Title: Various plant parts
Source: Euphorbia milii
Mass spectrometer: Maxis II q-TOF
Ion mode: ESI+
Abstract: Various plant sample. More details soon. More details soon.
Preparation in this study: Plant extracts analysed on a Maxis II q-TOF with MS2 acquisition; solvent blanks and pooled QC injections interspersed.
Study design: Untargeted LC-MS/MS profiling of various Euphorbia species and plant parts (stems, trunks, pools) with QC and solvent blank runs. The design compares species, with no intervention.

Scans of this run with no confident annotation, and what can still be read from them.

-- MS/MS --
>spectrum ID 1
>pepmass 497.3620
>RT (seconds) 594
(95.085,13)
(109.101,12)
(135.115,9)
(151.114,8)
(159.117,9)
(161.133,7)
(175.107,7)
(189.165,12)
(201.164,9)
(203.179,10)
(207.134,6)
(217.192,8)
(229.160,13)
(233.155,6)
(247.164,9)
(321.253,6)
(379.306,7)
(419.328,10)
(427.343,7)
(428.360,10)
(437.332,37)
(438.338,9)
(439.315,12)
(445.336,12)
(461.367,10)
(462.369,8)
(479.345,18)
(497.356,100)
Ion formula probably C32H49O4+. (p = 0.54).
Fragment ions: 95.085 = C7H11+; 109.101 = C8H13+; 135.115 = C10H15+; 159.117 = C12H15+; 189.165 = C14H21+; 201.164 = C15H21+; 203.179 = C15H23+; 217.192 = C16H25+; 229.160 = C16H21O+; 233.155 = C15H21O2+; 419.328 = C30H43O+ loss of C2H6O3; 439.315 = C29H43O3+ loss of C3H6O; 445.336 = C28H45O4+ loss of C4H4; 479.345 = C32H47O3+ loss of H2O; 497.356 = C32H49O4+ (precursor)

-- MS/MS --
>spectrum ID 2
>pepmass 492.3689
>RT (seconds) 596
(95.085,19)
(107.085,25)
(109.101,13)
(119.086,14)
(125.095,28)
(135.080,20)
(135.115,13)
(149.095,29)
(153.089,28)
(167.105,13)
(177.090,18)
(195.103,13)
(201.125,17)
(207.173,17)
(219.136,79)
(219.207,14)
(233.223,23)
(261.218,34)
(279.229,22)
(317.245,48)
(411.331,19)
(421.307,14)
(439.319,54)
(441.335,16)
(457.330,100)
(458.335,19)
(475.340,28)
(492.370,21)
Ion formula probably C29H50NO5+. (p = 0.57).
Fragment ions: 95.085 = C7H11+; 107.085 = C8H11+; 109.101 = C8H13+; 119.086 = C9H11+; 125.095 = C8H13O+; 135.080 = C9H11O+; 135.115 = C10H15+; 149.095 = C10H13O+; 153.089 = C9H13O2+; 167.105 = C10H15O2+; 177.090 = C11H13O2+; 195.103 = C11H15O3+; 201.125 = C14H17O+; 207.173 = C14H23O+; 219.136 = C14H19O2+; 261.218 = C18H29O+; 279.229 = C18H31O2+; 317.245 = C21H33O2+ loss of C8H17NO3; 421.307 = C29H41O2+ loss of H9NO3; 439.319 = C29H43O3+ loss of 2 H2O + NH3; 457.330 = C29H45O4+ loss of H2O + NH3; 475.340 = C29H47O5+ loss of NH3; 492.370 = C29H50NO5+ (precursor)

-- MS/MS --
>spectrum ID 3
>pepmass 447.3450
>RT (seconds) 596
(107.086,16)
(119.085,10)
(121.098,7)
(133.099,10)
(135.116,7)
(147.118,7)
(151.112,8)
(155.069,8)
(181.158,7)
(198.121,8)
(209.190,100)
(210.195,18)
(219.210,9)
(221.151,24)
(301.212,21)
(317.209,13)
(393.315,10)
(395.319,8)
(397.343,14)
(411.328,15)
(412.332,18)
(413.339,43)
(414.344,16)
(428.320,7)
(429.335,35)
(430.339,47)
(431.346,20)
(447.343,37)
Ion formula probably C28H47O4+. (p = 0.80).
Fragment ions: 107.086 = C8H11+; 119.085 = C9H11+; 135.116 = C10H15+; 147.118 = C11H15+; 151.112 = C10H15O+; 155.069 = C8H11O3+; 181.158 = C12H21O+; 209.190 = C14H25O+; 219.210 = C16H27+; 221.151 = C14H21O2+; 317.209 = C20H29O3+ loss of C8H18O; 393.315 = C28H41O+ loss of 3 H2O; 395.319 = C24H43O4+ loss of C4H4; 411.328 = C28H43O2+ loss of 2 H2O; 429.335 = C28H45O3+ loss of H2O; 447.343 = C28H47O4+ (precursor)
